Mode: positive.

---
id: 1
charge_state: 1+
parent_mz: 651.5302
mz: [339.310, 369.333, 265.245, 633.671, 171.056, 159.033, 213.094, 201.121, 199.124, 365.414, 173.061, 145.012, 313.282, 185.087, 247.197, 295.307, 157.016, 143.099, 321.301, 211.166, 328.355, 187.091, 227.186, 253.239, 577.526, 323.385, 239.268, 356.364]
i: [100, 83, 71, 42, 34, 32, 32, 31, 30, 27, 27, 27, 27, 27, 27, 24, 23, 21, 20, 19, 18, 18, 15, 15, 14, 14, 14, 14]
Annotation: Ion formula C43H71O4+; adduct and structure open. A better scan would help confirm this. Some main peaks are unassigned, so the spectrum may be mixed. Retention 4292 s.

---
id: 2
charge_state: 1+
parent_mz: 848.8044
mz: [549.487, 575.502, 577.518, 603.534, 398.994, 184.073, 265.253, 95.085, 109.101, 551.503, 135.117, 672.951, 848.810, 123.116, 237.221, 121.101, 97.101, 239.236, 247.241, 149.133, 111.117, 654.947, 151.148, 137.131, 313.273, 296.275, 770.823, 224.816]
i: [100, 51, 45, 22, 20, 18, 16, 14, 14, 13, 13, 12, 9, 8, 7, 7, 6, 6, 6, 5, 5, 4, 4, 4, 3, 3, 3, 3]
ann: ["C35H65O4+", null, "C37H69O4+", null, null, "C9H12O4+•", "C18H33O+", "C7H11+", "C8H13+", "C35H67O4+", "C10H15+", null, "precursor", "C9H15+", "C16H29O+", "C9H13+", "C7H13+", "C16H31O+", "C18H31+", "C11H17+", "C8H15+", null, null, null, null, null, null, null]
Annotation: Best ion formula, uncertain: C54H106NO5+. Retention 4326 s.

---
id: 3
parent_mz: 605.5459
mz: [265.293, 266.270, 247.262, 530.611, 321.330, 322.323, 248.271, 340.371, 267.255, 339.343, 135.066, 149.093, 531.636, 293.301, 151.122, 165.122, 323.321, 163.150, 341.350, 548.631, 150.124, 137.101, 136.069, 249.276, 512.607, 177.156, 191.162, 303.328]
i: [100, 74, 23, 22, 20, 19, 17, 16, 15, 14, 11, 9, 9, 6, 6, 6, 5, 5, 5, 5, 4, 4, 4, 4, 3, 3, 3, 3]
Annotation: Ion formula C39H73O4+; adduct and structure open. A better scan would help confirm this. Retention 4276 s.

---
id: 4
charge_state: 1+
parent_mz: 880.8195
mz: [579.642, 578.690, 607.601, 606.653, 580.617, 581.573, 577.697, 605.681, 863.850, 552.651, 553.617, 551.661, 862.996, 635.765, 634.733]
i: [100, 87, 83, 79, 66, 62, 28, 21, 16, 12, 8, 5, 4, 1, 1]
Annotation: Best ion formula, uncertain: C55H108NO6+. What was isolated is the M+2 isotope of that ion. (p = 0.77). Retention 4310 s.

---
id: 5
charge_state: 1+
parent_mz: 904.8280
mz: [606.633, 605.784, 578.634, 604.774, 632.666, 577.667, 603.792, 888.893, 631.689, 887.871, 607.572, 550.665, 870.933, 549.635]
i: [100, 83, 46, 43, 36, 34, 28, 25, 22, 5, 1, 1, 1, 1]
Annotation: Best ion formula, uncertain: C57H110NO6+. Retention 4310 s.

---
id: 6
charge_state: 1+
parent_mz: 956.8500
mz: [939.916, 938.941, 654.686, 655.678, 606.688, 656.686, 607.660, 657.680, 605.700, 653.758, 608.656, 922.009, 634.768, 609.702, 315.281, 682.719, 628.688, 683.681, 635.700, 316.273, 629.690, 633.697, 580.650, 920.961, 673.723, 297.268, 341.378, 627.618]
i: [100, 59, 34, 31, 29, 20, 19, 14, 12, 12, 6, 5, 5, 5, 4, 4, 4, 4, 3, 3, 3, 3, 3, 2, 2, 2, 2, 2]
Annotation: Best ion formula, uncertain: C61H112NO6+. What was isolated is the M+2 isotope of that ion. Retention 4308 s.

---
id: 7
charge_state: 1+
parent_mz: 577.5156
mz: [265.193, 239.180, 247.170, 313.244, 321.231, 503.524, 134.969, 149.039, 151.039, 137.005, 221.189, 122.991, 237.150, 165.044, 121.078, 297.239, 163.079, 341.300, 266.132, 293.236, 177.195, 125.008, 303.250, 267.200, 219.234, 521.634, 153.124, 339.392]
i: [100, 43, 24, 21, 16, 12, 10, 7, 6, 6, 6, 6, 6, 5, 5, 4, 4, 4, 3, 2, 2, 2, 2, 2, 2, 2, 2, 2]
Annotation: Ion formula C37H69O4+; adduct and structure open. A better scan would help confirm this. Retention 4281 s.

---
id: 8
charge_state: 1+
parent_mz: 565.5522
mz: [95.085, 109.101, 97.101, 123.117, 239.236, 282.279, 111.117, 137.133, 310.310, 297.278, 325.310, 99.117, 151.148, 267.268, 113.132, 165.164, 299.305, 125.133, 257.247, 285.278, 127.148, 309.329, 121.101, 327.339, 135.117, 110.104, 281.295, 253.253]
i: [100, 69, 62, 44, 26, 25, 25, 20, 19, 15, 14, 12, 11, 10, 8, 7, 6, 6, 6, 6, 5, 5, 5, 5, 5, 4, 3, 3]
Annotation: Formula candidates: C37H73O3+, score 0.67. The first would be C37H72O3 as [M+H]+. If C37H73O3+: fragments: 325.310 C21H41O2+, 297.278 C19H37O2+, 285.278 C18H37O2+, 267.268 C18H35O+, 257.247 C16H33O2+, 239.236 C16H31O+, 165.164 C12H21+, 151.148 C11H19+, 137.133 C10H17+, 135.117 C10H15+, 127.148 C9H19+, 125.133 C9H17+, 123.117 C9H15+, 121.101 C9H13+, 113.132 C8H17+, 111.117 C8H15+, 109.101 C8H13+, 99.117 C7H15+, 97.101 C7H13+, 95.085 C7H11+. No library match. Retention 4329 s.

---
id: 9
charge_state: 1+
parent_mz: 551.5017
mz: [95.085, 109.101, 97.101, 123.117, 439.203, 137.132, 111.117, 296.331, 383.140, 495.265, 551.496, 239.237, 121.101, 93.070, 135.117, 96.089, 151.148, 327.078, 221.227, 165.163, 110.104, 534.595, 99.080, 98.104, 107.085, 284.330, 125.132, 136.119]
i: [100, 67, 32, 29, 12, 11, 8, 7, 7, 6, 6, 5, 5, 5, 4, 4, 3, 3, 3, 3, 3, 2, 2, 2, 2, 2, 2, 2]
ann: ["C7H11+", "C8H13+", "C7H13+", "C9H15+", null, "C10H17+", "C8H15+", null, null, null, null, "C16H31O+", "C9H13+", "C7H9+", null, null, null, null, null, null, null, null, null, null, null, null, null, null]
Annotation: Ion formula C35H67O4+; adduct and structure open. Likely class: Glycerolipids. (p = 1.00). Retention 4323 s.

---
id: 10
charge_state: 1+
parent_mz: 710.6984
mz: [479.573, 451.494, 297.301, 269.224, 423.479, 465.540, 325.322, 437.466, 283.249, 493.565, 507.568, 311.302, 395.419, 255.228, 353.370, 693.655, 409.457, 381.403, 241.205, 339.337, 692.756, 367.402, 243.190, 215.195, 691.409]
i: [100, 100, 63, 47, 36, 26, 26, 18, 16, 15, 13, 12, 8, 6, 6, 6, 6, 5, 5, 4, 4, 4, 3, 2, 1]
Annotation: Best ion formula, uncertain: C45H92NO4+. Retention 4291 s.

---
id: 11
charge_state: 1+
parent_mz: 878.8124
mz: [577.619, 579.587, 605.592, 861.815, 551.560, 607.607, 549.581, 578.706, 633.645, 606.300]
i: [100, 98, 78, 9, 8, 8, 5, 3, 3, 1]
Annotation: Best ion formula, uncertain: C55H108NO6+. A better scan would help confirm this. Retention 4331 s.

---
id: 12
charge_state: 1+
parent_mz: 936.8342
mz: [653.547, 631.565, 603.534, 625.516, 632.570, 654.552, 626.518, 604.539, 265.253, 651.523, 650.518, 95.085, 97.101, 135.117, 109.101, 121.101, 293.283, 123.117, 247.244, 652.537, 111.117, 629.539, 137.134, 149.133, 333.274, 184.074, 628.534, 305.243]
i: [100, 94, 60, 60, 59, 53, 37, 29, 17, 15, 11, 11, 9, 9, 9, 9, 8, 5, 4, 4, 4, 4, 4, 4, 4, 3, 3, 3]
ann: ["C43H73O4+", "C41H75O4+", "C39H71O4+", "C41H69O4+", null, null, null, null, "C18H33O+", "C42H69NO4+•", null, "C7H11+", "C7H13+", "C10H15+", "C8H13+", "C9H13+", "C20H37O+", "C9H15+", null, null, null, null, null, null, null, null, null, null]
Annotation: Best ion formula, uncertain: C61H110NO5+. Retention 4312 s.

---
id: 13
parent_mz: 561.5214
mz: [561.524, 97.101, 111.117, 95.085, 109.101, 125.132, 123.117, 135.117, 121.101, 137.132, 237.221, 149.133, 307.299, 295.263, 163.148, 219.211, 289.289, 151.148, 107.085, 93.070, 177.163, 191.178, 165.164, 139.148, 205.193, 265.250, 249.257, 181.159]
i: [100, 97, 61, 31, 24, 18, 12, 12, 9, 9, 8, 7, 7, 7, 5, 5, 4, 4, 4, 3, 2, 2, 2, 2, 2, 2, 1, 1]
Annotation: Formula candidates: C37H69O3+, score 0.90. If C37H69O3+: assigned ions: 307.299 C21H39O+, 295.263 C19H35O2+, 289.289 C21H37+, 237.221 C16H29O+, 219.211 C16H27+, 163.148 C12H19+, 151.148 C11H19+, 149.133 C11H17+, 137.132 C10H17+, 135.117 C10H15+, 125.132 C9H17+, 123.117 C9H15+, 121.101 C9H13+, 111.117 C8H15+, 109.101 C8H13+, 97.101 C7H13+, 95.085 C7H11+. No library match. Retention 4306 s.

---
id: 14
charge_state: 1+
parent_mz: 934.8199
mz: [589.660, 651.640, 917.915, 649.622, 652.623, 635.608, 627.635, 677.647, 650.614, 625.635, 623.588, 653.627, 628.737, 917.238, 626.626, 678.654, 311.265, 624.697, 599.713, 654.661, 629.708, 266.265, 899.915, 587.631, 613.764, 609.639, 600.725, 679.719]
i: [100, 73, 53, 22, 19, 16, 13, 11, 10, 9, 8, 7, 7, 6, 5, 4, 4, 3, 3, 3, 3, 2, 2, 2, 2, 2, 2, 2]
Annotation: Best ion formula, uncertain: C61H108NO5+. A better scan would help confirm this. Retention 4290 s.

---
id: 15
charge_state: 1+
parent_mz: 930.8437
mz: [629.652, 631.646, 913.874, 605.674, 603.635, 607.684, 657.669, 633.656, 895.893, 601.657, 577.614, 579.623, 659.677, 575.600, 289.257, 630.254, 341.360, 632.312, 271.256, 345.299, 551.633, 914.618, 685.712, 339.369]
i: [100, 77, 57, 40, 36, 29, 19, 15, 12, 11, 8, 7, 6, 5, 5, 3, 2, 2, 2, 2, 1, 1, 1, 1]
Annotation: Best ion formula, uncertain: C59H112NO6+. Retention 4331 s.

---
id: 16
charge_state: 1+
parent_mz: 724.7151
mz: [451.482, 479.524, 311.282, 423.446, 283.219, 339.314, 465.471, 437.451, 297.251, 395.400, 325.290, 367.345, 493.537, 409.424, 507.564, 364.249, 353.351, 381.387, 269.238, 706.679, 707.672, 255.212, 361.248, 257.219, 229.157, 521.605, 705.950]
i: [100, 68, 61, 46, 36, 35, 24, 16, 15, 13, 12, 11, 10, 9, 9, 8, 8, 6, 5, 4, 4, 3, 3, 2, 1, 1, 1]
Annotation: Best ion formula, uncertain: C46H94NO4+. A better scan would help confirm this. Retention 4312 s.

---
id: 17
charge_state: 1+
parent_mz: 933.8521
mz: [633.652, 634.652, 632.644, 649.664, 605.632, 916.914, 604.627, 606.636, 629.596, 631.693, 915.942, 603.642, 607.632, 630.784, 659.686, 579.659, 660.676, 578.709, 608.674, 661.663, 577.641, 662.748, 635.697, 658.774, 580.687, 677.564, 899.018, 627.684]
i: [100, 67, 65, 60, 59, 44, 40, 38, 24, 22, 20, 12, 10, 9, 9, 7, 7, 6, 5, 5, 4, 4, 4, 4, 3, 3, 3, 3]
ann: ["C43H85O2+", "C42H84NO2+", null, null, "C40H81N2O+", null, null, null, "C41H77N2O2+", null, null, "C42H83O+", null, null, null, null, null, null, null, "C43H85N2O2+", "C39H81N2+", null, null, null, null, null, null, null]
Annotation: Best ion formula, uncertain: C58H113N2O6+. A better scan would help confirm this. (p = 0.76). Retention 4321 s.

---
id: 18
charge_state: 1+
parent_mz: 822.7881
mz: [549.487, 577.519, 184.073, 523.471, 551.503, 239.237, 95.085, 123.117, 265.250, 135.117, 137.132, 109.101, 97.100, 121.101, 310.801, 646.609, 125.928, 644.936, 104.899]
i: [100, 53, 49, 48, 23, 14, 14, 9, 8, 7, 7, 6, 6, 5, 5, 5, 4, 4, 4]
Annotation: By mass alone: 137.132 C10H17+, 135.117 C10H15+, 123.117 C9H15+, 121.101 C9H13+, 109.101 C8H13+, 95.085 C7H11+. No confident formula. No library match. Retention 4325 s.

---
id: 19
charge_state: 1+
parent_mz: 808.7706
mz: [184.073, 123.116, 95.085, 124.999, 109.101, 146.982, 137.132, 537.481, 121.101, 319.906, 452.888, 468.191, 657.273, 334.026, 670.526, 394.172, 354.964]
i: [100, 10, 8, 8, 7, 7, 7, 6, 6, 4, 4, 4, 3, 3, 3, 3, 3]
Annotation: By mass alone: 137.132 C10H17+, 123.116 C9H15+, 121.101 C9H13+, 109.101 C8H13+, 95.085 C7H11+. No confident formula. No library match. Retention 4299 s.

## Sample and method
Organism or sample type: Homo sapiens
Instrument: LTQ Orbitrap Velos
Study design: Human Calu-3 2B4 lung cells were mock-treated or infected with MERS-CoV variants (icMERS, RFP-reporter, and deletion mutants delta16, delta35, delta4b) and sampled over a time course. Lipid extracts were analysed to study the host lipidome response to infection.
Treatment: MERS-CoV delta16 mutant infection
Method: lipidomics, positive mode
Time: 12 hours
Material: Calu-3 2B4 cells
Study: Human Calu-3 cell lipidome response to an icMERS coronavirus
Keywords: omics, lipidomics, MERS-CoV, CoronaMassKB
